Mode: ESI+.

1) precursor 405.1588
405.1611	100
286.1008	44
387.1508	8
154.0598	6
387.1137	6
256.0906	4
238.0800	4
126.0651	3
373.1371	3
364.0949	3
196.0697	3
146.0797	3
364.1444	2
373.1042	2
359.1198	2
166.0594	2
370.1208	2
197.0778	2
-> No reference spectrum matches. Ranked ion formulas (unconfirmed): C15H25N4O9+, score 0.58. Top candidate: [M+H]+ of C15H24N4O9. If C15H25N4O9+: assigned ions: 286.1008 C11H16N3O6+, 256.0906 C10H14N3O5+, 238.0800 C10H12N3O4+, 196.0697 C8H10N3O3+, 166.0594 C7H8N3O2+, 154.0598 C6H8N3O2+, 146.0797 C6H12NO3+, 126.0651 C5H8N3O+. RT = 142 s

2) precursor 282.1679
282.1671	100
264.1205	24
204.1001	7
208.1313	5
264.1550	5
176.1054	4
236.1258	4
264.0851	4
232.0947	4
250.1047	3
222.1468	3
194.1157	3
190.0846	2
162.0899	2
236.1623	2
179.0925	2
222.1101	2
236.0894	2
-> Likely formula C15H23NO4 ([M+H]+, ion C15H24NO4+). RT = 144 s

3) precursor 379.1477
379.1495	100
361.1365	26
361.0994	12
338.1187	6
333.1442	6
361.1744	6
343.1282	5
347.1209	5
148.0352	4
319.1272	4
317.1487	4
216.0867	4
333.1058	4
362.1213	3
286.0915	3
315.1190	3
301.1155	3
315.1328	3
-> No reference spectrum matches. No formula scored well. Losses from the precursor: H2O to 361.1365, CH4O to 347.1209, C2H6O to 333.1058, C2H4O2 to 319.1272. RT = 127 s

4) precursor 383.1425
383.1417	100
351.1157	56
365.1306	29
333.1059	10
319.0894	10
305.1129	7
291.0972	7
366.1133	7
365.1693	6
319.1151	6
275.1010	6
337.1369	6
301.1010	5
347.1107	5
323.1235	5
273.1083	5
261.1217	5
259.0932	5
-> Likely formula C17H22N2O8 ([M+H]+, ion C17H23N2O8+). RT = 141 s.
Assigned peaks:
- m/z 261.1217 C14H17N2O3+
- m/z 275.1010 C14H15N2O4+
- m/z 301.1010 C12H17N2O7+ (C5H6O lost)
- m/z 319.0894 C15H15N2O6+ (C2H8O2 lost)
- m/z 333.1059 C16H17N2O6+ (CH6O2 lost)
- m/z 337.1369 C16H21N2O6+ (CH2O2 lost)
- m/z 351.1157 C16H19N2O7+ (CH4O lost)
- m/z 365.1306 C17H21N2O7+ (H2O lost)
- m/z 383.1417 C17H23N2O8+ precursor

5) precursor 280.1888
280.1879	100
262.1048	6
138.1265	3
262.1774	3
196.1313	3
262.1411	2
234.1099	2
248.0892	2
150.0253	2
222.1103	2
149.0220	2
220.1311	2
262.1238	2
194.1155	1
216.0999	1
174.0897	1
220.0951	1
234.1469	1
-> Tentative composition C16H26NO3+. RT = 134 s

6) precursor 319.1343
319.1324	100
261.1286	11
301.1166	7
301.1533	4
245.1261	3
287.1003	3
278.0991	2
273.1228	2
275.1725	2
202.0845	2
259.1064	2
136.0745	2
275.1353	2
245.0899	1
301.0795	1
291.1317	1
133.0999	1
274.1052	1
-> Likely calcium adduct ion: CaC12H27N2O3S+. RT = 143 s

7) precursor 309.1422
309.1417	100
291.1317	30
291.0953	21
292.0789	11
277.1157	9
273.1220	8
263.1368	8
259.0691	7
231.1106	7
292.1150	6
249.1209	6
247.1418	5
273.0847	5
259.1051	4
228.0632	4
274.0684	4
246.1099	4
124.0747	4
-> Tentative composition C15H21N2O5+. RT = 146 s.
Assigned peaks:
- m/z 124.0747 C7H10NO+
- m/z 228.0632 C13H10NO3+ (C2H11NO2 lost)
- m/z 231.1106 C13H15N2O2+ (C2H6O3 lost)
- m/z 246.1099 C14H16NO3+ (CH5NO2 lost)
- m/z 247.1418 C14H19N2O2+ (CH2O3 lost)
- m/z 249.1209 C13H17N2O3+ (C2H4O2 lost)
- m/z 259.1051 C14H15N2O3+ (CH6O2 lost)
- m/z 263.1368 C14H19N2O3+ (CH2O2 lost)
- m/z 273.1220 C15H17N2O3+ (2 H2O lost)
- m/z 277.1157 C14H17N2O4+ (CH4O lost)
- m/z 291.1317 C15H19N2O4+ (H2O lost)
- m/z 292.1150 C15H18NO5+ (NH3 lost)
- m/z 309.1417 C15H21N2O5+ precursor

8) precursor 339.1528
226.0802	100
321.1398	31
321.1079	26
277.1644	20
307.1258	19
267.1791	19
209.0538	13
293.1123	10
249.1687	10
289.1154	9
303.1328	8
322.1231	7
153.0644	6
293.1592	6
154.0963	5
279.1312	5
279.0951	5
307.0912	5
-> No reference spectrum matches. No formula scored well. Losses from the precursor: CH4O to 307.1258. Fragments with one fitting formula: 154.0963 C7H12N3O+, 153.0644 C7H9N2O2+. RT = 127 s

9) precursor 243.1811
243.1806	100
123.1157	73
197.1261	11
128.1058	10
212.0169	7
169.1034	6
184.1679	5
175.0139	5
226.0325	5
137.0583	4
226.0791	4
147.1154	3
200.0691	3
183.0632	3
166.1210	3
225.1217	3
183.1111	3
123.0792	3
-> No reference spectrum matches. No formula scored well. Fragments with one fitting formula: 128.1058 C7H14NO+, 123.1157 C9H15+. RT = 125 s

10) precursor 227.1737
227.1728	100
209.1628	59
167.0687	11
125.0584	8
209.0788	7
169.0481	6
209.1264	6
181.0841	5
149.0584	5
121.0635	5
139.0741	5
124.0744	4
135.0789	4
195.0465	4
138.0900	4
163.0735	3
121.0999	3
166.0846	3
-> Tentative composition C12H23N2O2+. RT = 138 s.
Assigned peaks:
- m/z 121.0635 C8H9O+
- m/z 121.0999 C9H13+
- m/z 124.0744 C7H10NO+
- m/z 125.0584 C7H9O2+
- m/z 135.0789 C9H11O+ (C3H12N2O lost)
- m/z 138.0900 C8H12NO+ (C4H11NO lost)
- m/z 139.0741 C8H11O2+ (C4H12N2 lost)
- m/z 209.1628 C12H21N2O+ (H2O lost)
- m/z 227.1728 C12H23N2O2+ precursor

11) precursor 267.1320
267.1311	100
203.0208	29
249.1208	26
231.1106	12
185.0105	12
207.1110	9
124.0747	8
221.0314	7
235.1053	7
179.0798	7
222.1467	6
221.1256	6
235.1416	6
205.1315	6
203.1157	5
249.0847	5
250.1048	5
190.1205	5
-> Likely formula C13H18N2O4 ([M+H]+, ion C13H19N2O4+). RT = 121 s.
Assigned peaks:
- m/z 124.0747 C7H10NO+
- m/z 179.0798 C9H11N2O2+ (C4H8O2 lost)
- m/z 190.1205 C12H16NO+ (CH3NO3 lost)
- m/z 203.1157 C12H15N2O+ (CH2O2 + H2O lost)
- m/z 205.1315 C12H17N2O+ (CH2O3 lost)
- m/z 207.1110 C11H15N2O2+ (C2H4O2 lost)
- m/z 221.1256 C12H17N2O2+ (CH2O2 lost)
- m/z 231.1106 C13H15N2O2+ (2 H2O lost)
- m/z 235.1053 C12H15N2O3+ (CH4O lost)
- m/z 249.1208 C13H17N2O3+ (H2O lost)
- m/z 250.1048 C13H16NO4+ (NH3 lost)
- m/z 267.1311 C13H19N2O4+ precursor

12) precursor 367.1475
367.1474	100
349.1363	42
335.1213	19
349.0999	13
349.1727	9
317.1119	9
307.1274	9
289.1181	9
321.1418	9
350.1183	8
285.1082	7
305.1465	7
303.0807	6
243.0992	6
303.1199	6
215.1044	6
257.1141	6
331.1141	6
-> Likely formula C17H22N2O7 ([M+H]+, ion C17H23N2O7+). This scan alone may not settle the call. RT = 147 s.
Assigned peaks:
- m/z 215.1044 C14H15O2+
- m/z 243.0992 C15H15O3+
- m/z 257.1141 C16H17O3+
- m/z 305.1465 C16H21N2O4+ (CH2O3 lost)
- m/z 321.1418 C16H21N2O5+ (CH2O2 lost)
- m/z 335.1213 C16H19N2O6+ (CH4O lost)
- m/z 349.1363 C17H21N2O6+ (H2O lost)
- m/z 367.1474 C17H23N2O7+ precursor

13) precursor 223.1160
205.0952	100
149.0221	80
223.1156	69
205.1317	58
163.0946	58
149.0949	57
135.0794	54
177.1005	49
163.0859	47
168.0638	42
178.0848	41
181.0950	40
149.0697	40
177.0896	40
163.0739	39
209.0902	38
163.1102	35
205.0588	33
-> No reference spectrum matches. No formula scored well. Losses from the precursor: C2H4O2 to 163.0946. Fragments with one fitting formula: 135.0794 C9H11O+. RT = 140 s

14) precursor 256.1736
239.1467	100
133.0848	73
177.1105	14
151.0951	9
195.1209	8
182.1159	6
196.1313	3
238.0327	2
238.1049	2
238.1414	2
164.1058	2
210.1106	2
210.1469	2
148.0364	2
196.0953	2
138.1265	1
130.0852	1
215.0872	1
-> [M+NH4]+ of C10H22O6; best candidate, uncertain: pentaethylene glycol, OCCOCCOCCOCCOCCO. RT = 118 s.
Chance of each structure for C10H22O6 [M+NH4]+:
- pentaethylene glycol, OCCOCCOCCOCCOCCO, p=0.69
- other, p=0.31
Assigned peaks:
- m/z 133.0848 C6H13O3+
- m/z 151.0951 C6H15O4+
- m/z 177.1105 C8H17O4+ (C2H9NO2 lost)
- m/z 195.1209 C8H19O5+ (C2H7NO lost)
- m/z 239.1467 C10H23O6+ (NH3 lost)

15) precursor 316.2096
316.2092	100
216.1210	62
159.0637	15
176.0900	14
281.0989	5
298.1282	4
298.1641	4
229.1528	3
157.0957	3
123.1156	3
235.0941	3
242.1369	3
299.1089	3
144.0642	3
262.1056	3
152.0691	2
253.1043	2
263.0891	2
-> Likely formula C16H29NO5 ([M+H]+, ion C16H30NO5+). RT = 139 s.
Chance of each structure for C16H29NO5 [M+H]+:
- COC(=O)CCC(=O)OCCN1C(C)(C)CC(O)CC1(C)C, p=0.07
- C=C(CC(=O)OC)OOCCN1C(C)(C)CC(O)CC1(C)C, p=0.03
- other, p=0.90
Assigned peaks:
- m/z 123.1156 C9H15+
- m/z 144.0642 C6H10NO3+
- m/z 159.0637 C7H11O4+
- m/z 176.0900 C7H14NO4+
- m/z 216.1210 C10H18NO4+
- m/z 242.1369 C12H20NO4+ (C4H10O lost)
- m/z 316.2092 C16H30NO5+ precursor

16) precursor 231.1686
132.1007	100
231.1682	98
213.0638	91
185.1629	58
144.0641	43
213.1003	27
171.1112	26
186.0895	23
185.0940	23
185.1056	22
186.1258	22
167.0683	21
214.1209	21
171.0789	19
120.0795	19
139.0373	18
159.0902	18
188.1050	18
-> Tentative composition C11H23N2O3+. RT = 123 s

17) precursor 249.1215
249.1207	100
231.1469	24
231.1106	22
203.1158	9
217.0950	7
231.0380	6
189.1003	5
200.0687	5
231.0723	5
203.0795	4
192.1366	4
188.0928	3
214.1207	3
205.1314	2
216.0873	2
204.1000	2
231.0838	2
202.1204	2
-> Ion formula C13H17N2O3+; adduct and structure open. RT = 123 s.
Assigned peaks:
- m/z 188.0928 C11H12N2O+•
- m/z 189.1003 C11H13N2O+ (C2H4O2 lost)
- m/z 200.0687 C12H10NO2+ (CH7NO lost)
- m/z 203.0795 C11H11N2O2+ (C2H6O lost)
- m/z 203.1158 C12H15N2O+ (CH2O2 lost)
- m/z 204.1000 C12H14NO2+ (CH3NO lost)
- m/z 205.1314 C12H17N2O+ (CO2 lost)
- m/z 217.0950 C12H13N2O2+ (CH4O lost)
- m/z 231.1106 C13H15N2O2+ (H2O lost)
- m/z 249.1207 C13H17N2O3+ precursor

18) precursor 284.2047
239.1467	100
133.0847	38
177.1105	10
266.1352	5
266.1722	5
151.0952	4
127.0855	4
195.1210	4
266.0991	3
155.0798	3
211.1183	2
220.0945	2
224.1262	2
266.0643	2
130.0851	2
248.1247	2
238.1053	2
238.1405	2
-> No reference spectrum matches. No formula scored well. Losses from the precursor: C2H7N to 239.1467. RT = 118 s

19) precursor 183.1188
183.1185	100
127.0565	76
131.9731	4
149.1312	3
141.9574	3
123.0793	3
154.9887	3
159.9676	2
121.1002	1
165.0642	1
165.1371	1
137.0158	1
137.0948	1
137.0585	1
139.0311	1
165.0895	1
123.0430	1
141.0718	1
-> Tentative composition C11H19S+. RT = 119 s.
Assigned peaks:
- m/z 127.0565 C7H11S+ (C4H8 lost)
- m/z 149.1312 C11H17+ (H2S lost)
- m/z 183.1185 C11H19S+ precursor

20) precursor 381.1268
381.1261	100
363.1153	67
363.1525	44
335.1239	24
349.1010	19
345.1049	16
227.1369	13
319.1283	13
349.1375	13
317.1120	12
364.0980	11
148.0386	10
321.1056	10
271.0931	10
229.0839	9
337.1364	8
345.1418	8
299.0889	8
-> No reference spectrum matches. No formula scored well. Losses from the precursor: H2O to 363.1153, CH4O to 349.1010, 2 H2O to 345.1049, C2H4O2 to 321.1056. RT = 126 s

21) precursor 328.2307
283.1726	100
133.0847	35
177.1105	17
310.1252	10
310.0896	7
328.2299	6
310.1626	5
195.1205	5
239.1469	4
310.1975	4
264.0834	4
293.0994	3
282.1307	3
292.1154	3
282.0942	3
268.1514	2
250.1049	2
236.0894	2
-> Likely formula C14H30O7 ([M+NH4]+, ion C14H34NO7+). RT = 137 s.
Chance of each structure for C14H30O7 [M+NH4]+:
- CCOCCOCCOCCOCCOCCOCCO, p=0.10
- CCC(O)COCCOCCOCCOCCOCCO, p=0.04
- other, p=0.86
Assigned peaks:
- m/z 133.0847 C6H13O3+
- m/z 177.1105 C8H17O4+
- m/z 195.1205 C8H19O5+
- m/z 239.1469 C10H23O6+ (C4H11NO lost)
- m/z 283.1726 C12H27O7+ (C2H7N lost)
- m/z 328.2299 C14H34NO7+ precursor

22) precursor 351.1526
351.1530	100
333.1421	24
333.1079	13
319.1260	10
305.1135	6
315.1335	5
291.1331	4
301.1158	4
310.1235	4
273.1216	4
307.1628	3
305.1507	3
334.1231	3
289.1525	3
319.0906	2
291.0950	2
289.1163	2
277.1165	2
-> Tentative composition C17H23N2O6+. RT = 135 s.
Assigned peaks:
- m/z 273.1216 C15H17N2O3+ (C2H6O3 lost)
- m/z 277.1165 C14H17N2O4+ (C3H6O2 lost)
- m/z 289.1163 C15H17N2O4+ (C2H6O2 lost)
- m/z 289.1525 C16H21N2O3+ (CH2O3 lost)
- m/z 291.0950 C14H15N2O5+ (C3H8O lost)
- m/z 301.1158 C16H17N2O4+ (CH6O2 lost)
- m/z 307.1628 C16H23N2O4+ (CO2 lost)
- m/z 319.1260 C16H19N2O5+ (CH4O lost)
- m/z 333.1421 C17H21N2O5+ (H2O lost)
- m/z 351.1530 C17H23N2O6+ precursor

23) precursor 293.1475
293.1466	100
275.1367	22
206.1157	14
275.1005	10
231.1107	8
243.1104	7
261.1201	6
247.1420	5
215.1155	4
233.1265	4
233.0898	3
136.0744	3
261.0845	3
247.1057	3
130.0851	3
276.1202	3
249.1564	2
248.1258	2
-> Tentative composition C15H21N2O4+. Possibly formed in the source. RT = 144 s.
Assigned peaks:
- m/z 130.0851 C6H12NO2+
- m/z 136.0744 C8H10NO+
- m/z 206.1157 C12H16NO2+ (C3H5NO2 lost)
- m/z 215.1155 C13H15N2O+ (C2H6O3 lost)
- m/z 231.1107 C13H15N2O2+ (C2H6O2 lost)
- m/z 233.0898 C12H13N2O3+ (C3H8O lost)
- m/z 233.1265 C13H17N2O2+ (C2H4O2 lost)
- m/z 243.1104 C14H15N2O2+ (CH6O2 lost)
- m/z 247.1057 C13H15N2O3+ (C2H6O lost)
- m/z 247.1420 C14H19N2O2+ (CH2O2 lost)
- m/z 248.1258 C14H18NO3+ (CH3NO lost)
- m/z 261.1201 C14H17N2O3+ (CH4O lost)
- m/z 275.1367 C15H19N2O3+ (H2O lost)
- m/z 276.1202 C15H18NO4+ (NH3 lost)
- m/z 293.1466 C15H21N2O4+ precursor

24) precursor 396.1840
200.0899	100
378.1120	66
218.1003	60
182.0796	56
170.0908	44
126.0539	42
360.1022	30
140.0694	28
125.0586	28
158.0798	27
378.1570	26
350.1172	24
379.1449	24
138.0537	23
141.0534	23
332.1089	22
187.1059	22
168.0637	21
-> Likely formula C16H29NO10 ([M+H]+, ion C16H30NO10+). RT = 129 s.
Assigned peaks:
- m/z 125.0586 C7H9O2+
- m/z 126.0539 C6H8NO2+
- m/z 138.0537 C7H8NO2+
- m/z 140.0694 C7H10NO2+
- m/z 141.0534 C7H9O3+
- m/z 158.0798 C7H12NO3+
- m/z 168.0637 C8H10NO3+
- m/z 182.0796 C9H12NO3+
- m/z 200.0899 C9H14NO4+
- m/z 218.1003 C9H16NO5+
- m/z 350.1172 C14H22O10+•

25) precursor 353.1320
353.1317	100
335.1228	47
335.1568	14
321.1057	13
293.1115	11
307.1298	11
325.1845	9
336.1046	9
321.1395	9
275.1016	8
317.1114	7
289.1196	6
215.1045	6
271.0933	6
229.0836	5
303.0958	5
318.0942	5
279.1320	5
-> Tentative composition C16H21N2O7+. This scan alone may not settle the call. RT = 143 s

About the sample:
Instrument: Orbitrap Fusion
Study design: Interlaboratory comparison of LC-MS profiling of marine dissolved organic matter and algal extracts. Samples include algal extract alone, a marine DOM matrix, and mixtures of algal extract with the matrix at different proportions.
Preparation in this study: Positive mode LC-MS/MS on an Orbitrap Fusion; MS2 acquisition.
Sample: method: positive mode, MS2, Orbitrap Fusion
Dataset: DOM Interlab-LCMS 2021 - lab20
Keywords: Marine DOM, algal extracts, interlab study
Repository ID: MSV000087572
